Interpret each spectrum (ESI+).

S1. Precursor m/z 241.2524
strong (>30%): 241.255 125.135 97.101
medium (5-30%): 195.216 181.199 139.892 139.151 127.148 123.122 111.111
Likely formula C16H32O ([M+H]+, ion C16H33O+). Some main peaks are unassigned, so the spectrum may be mixed. Eluted at 6.1 min.

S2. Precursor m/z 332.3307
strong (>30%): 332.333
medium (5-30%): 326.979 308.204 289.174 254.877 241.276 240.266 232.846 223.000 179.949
Tentatively Benzyl-dimethyl-tetradecylammonium, CCCCCCCCCCCCCC[N+](C)(C)Cc1ccccc1 or a related isomer (C23H42N, [M]+). Eluted at 6.7 min.

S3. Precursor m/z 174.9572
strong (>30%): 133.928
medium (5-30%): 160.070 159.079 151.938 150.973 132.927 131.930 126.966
Likely inorganic or metal-containing ion. Eluted at 6.8 min.

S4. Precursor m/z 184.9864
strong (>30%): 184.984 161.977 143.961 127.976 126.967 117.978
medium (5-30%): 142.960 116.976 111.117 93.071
Likely inorganic or metal-containing ion. This scan alone may not settle the call. Eluted at 6.7 min.

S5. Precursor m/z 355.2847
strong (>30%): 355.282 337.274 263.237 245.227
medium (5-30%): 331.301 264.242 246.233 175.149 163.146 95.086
Likely the lipid MG 18:2 (C21H38O4, [M+H]+). Eluted at 6.9 min.
Peak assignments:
95.086 = C7H11+
175.149 = C13H19+
245.227 = C18H29+
263.237 = C18H31O+ (loss of C3H8O3)
337.274 = C21H37O3+ (loss of H2O)
355.282 = C21H39O4+ precursor

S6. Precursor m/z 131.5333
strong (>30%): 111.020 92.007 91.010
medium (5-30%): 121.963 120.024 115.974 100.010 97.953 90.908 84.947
Likely inorganic or metal-containing ion. This scan alone may not settle the call. Eluted at 6.9 min.

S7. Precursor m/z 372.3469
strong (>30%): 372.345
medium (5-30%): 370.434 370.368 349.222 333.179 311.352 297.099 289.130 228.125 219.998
Ion formula probably C22H46NO3+. This scan alone may not settle the call. Some main peaks are unassigned, so the spectrum may be mixed. Eluted at 6.1 min.

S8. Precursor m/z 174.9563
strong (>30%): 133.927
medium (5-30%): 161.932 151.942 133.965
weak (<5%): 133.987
Likely inorganic or metal-containing ion. This scan alone may not settle the call. Eluted at 6.7 min.

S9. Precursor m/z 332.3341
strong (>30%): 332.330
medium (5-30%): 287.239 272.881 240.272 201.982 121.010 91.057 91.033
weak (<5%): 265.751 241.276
Ion formula probably C23H42N+. This scan alone may not settle the call. Eluted at 6.7 min.

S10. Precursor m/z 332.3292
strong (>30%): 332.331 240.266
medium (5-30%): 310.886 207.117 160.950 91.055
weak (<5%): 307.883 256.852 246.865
Tentatively Benzyl-dimethyl-tetradecylammonium, CCCCCCCCCCCCCC[N+](C)(C)Cc1ccccc1 or a related isomer (C23H42N, [M]+). Eluted at 6.9 min.
Peak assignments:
91.055 = C7H7+
240.266 = C16H34N+ (loss of C7H8)
332.331 = C23H42N+ precursor
Ranked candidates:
Benzyl-dimethyl-tetradecylammonium, CCCCCCCCCCCCCC[N+](C)(C)Cc1ccccc1 as [M]+, p=0.61
N-benzylhexadecan-1-amine, CCCCCCCCCCCCCCCCNCc1ccccc1 as [M+H]+, p=0.05
Piptamine(antibiotic), CCCCCCCCCCCCCCCN(C)Cc1ccccc1 as [M+H]+, p=0.04
benzyl-(2-ethyldodecyl)-dimethylazanium, CCCCCCCCCCC(CC)C[N+](C)(C)Cc1ccccc1 as [M]+, p=0.04
other, p=0.26

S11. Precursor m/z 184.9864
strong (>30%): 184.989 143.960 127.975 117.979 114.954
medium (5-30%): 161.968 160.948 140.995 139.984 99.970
Likely inorganic or metal-containing ion. Eluted at 6.7 min.

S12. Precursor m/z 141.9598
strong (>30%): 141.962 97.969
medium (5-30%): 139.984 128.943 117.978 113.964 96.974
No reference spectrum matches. No confident formula. Losses from the precursor: CO to 113.964, CO2 to 97.969. Eluted at 6.7 min.

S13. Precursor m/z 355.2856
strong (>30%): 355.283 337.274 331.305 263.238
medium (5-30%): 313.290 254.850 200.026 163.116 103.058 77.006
Ion formula probably C21H39O4+. Some main peaks are unassigned, so the spectrum may be mixed. Eluted at 7.0 min.

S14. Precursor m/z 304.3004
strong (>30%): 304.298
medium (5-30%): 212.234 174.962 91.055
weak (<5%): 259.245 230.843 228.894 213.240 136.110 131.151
Composition C21H38N+; not identified further. Eluted at 6.1 min.

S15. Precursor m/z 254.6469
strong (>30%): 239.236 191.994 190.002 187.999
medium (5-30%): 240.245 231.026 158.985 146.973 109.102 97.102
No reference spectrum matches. No confident formula. Eluted at 7.2 min.

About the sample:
MS platform: maXis
Preparation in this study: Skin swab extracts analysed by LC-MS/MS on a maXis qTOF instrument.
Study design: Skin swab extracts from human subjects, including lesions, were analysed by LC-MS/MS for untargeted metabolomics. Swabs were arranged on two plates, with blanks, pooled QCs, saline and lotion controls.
This injection: material: Aveeno body product (lotion); run type: standard
Study: skin swabs
Tags: skin swabs, lesions
